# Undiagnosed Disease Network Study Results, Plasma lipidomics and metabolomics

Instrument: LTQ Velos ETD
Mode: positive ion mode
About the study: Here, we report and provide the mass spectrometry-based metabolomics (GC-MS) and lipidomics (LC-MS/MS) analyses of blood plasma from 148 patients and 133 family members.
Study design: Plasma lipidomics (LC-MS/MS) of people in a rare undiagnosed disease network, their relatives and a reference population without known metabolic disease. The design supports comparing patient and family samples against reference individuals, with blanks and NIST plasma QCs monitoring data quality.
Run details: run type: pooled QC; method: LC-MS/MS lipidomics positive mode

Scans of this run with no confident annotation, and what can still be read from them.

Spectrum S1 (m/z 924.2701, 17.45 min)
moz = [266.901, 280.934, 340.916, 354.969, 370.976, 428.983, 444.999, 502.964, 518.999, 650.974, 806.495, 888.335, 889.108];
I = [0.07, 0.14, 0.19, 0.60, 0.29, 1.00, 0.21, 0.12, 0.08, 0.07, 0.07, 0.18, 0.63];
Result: Reads as siloxane background ion. A better scan would help confirm this.

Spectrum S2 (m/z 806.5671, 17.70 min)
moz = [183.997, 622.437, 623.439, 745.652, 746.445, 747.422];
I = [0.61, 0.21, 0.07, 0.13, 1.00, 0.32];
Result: Ion formula C46H81NO8P+; adduct and structure open. A better scan would help confirm this. Much of the strong signal is not assigned to this ion.

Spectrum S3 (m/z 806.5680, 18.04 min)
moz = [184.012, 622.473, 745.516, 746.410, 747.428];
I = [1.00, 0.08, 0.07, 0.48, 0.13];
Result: Ion formula probably C46H81NO8P+. A better scan would help confirm this.

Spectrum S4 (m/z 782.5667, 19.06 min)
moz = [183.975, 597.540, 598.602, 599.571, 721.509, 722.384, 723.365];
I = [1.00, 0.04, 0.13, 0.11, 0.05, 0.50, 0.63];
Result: Ion formula probably C44H81NO8P+. A better scan would help confirm this.

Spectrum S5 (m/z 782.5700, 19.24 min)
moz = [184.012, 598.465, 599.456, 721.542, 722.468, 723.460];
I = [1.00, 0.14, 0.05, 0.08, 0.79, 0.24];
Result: Ion formula probably C44H81NO8P+. A better scan would help confirm this.

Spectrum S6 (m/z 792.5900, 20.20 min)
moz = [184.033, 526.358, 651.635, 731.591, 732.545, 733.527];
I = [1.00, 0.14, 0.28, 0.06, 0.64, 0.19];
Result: Ion formula probably C46H83NO7P+. Much of the strong signal is not assigned to this ion.

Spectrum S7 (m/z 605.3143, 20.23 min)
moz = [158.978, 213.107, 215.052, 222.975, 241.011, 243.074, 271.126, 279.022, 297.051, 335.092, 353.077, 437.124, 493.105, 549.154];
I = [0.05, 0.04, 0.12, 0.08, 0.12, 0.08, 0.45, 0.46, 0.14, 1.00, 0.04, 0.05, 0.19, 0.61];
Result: Ion formula C33H51O6P2+; adduct and structure open. A better scan would help confirm this. Much of the strong signal is not assigned to this ion.

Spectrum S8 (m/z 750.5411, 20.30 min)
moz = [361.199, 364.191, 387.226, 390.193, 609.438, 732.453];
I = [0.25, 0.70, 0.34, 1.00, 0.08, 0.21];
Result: Ion formula C43H77NO7P+; adduct and structure open. A better scan would help confirm this.

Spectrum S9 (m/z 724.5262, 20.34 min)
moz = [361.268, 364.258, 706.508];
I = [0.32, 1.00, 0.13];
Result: Ion formula C41H75NO7P+; adduct and structure open. A better scan would help confirm this.

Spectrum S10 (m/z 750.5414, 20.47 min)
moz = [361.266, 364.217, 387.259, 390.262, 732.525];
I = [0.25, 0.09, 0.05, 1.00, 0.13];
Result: Ion formula C43H77NO7P+; adduct and structure open. Likely class: Glycerophospholipids. A better scan would help confirm this.
Fragment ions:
m/z 390.262 C23H36NO4+

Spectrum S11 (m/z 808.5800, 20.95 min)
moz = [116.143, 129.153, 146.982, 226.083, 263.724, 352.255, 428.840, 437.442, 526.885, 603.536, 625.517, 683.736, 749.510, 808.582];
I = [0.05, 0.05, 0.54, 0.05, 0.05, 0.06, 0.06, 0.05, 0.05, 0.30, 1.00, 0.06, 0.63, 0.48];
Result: Ion formula probably C44H84NNaO8P+. Likely class: Glycerophospholipids.
Fragment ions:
m/z 808.582 precursor
m/z 749.510 C41H75NaO8P+ loss of C3H9N
m/z 603.536 C39H71O4+
m/z 146.982 C2H5NaO4P+
m/z 116.143 C7H18N+

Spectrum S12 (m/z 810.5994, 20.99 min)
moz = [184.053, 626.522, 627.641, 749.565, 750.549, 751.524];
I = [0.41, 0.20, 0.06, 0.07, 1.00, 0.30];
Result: Ion formula probably C46H85NO8P+.

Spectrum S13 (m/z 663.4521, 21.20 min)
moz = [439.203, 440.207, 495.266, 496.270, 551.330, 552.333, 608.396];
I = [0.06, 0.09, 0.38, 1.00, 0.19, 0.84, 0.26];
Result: [M+H]+ of C42H63O4P, probably Tris(2,4-di-tert-butylphenyl)phosphate, CC(C)(C)c1ccc(OP(=O)(Oc2ccc(C(C)(C)C)cc2C(C)(C)C)Oc2ccc(C(C)(C)C)cc2C(C)(C)C)c(C(C)(C)C)c1.

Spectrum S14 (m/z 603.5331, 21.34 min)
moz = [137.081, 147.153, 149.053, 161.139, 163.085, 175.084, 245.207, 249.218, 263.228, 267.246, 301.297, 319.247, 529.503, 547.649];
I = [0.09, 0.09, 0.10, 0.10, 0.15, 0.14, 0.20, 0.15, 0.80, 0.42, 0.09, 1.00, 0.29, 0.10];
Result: Ion formula probably C39H71O4+. A better scan would help confirm this. Much of the strong signal is not assigned to this ion.

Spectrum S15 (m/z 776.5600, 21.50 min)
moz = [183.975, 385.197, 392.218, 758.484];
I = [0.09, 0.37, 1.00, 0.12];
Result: Ion formula C45H79NO7P+; adduct and structure open. A better scan would help confirm this.

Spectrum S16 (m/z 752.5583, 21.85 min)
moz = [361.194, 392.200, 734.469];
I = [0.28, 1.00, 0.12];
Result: Ion formula probably C43H79NO7P+. This ion alone may not settle the call.

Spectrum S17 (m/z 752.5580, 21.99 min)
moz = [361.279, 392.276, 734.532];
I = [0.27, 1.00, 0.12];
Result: Ion formula probably C43H79NO7P+.

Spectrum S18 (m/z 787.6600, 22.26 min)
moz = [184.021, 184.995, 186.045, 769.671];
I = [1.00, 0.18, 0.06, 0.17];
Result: Ion formula probably C45H90N2O6P+. What was isolated is the M+2 isotope of that ion.

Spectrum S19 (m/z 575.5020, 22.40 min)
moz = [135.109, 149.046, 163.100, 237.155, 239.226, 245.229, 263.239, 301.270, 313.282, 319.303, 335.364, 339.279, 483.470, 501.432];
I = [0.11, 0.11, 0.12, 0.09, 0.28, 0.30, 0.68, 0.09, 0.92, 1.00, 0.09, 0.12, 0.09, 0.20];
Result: Ion formula probably C37H67O4+. Much of the strong signal is not assigned to this ion.

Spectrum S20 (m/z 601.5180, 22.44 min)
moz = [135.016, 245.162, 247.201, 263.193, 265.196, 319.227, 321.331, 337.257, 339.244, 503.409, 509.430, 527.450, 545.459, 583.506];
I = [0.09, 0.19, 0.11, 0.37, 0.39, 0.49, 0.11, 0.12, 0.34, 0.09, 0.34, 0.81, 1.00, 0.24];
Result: Ion formula probably C39H69O4+.

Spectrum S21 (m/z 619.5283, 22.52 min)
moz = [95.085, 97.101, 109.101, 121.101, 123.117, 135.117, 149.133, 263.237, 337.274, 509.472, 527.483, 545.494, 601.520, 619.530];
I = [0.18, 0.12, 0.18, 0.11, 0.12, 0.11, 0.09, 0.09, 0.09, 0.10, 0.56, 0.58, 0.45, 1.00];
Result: C39H71O5+; most likely C39H70O5 as [M+H]+. No structure assigned.
Fragment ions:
m/z 619.530 precursor
m/z 601.520 C39H69O4+ loss of H2O
m/z 545.494 C36H65O3+ loss of C3H6O2
m/z 527.483 C36H63O2+ loss of C3H8O3
m/z 509.472 C36H61O+
m/z 337.274 C21H37O3+
m/z 263.237 C18H31O+
m/z 149.133 C11H17+
m/z 135.117 C10H15+
m/z 123.117 C9H15+
m/z 121.101 C9H13+
m/z 109.101 C8H13+
m/z 97.101 C7H13+
m/z 95.085 C7H11+

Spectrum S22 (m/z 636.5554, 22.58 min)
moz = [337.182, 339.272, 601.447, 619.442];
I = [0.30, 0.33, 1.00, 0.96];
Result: Ion formula probably C39H74NO5+. A better scan would help confirm this. Much of the strong signal is not assigned to this ion.

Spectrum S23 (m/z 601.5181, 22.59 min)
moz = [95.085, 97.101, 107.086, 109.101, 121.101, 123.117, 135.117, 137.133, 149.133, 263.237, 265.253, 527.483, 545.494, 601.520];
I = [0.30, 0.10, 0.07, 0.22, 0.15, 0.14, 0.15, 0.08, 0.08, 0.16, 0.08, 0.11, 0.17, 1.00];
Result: Ion formula probably C39H69O4+.
Fragment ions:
m/z 601.520 precursor
m/z 545.494 C36H65O3+ loss of C3H4O
m/z 527.483 C36H63O2+ loss of C3H6O2
m/z 265.253 C18H33O+
m/z 263.237 C18H31O+
m/z 149.133 C11H17+
m/z 137.133 C10H17+
m/z 135.117 C10H15+
m/z 123.117 C9H15+
m/z 121.101 C9H13+
m/z 109.101 C8H13+
m/z 107.086 C8H11+
m/z 97.101 C7H13+
m/z 95.085 C7H11+

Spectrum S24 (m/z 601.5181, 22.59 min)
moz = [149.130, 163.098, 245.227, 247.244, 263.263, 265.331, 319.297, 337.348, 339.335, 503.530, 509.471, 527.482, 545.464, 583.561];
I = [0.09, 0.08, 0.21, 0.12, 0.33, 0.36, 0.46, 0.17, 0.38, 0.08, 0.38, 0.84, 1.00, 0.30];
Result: Ion formula probably C39H69O4+.

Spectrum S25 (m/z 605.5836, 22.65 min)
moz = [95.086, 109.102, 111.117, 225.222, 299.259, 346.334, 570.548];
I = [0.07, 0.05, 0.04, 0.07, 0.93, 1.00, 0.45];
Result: Losses from the precursor: H2O + NH3 to 570.548. Low-mass fragments fit 109.102 C8H13+, 95.086 C7H11+. No formula scored well. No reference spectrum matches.

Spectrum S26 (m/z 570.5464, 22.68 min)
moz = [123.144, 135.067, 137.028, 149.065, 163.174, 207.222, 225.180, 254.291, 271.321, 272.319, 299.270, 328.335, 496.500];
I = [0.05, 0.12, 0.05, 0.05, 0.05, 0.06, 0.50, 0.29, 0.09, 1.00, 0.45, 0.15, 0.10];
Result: Ion formula probably C35H72NO4+. A better scan would help confirm this. Much of the strong signal is not assigned to this ion.

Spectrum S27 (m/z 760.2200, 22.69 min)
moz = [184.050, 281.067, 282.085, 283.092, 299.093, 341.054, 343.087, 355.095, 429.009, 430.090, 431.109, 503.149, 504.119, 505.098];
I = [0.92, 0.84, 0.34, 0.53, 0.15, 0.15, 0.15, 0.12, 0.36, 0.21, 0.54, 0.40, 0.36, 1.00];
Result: Reads as siloxane background ion. A better scan would help confirm this.

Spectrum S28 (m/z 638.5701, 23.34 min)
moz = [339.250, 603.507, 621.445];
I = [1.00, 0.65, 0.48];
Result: Ion formula C39H76NO5+; adduct and structure open. A better scan would help confirm this. Much of the strong signal is not assigned to this ion.

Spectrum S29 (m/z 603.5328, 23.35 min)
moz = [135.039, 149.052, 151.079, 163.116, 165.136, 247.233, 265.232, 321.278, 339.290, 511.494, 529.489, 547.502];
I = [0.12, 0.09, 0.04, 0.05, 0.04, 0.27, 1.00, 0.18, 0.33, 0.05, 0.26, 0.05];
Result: Ion formula probably C39H71O4+. Much of the strong signal is not assigned to this ion.
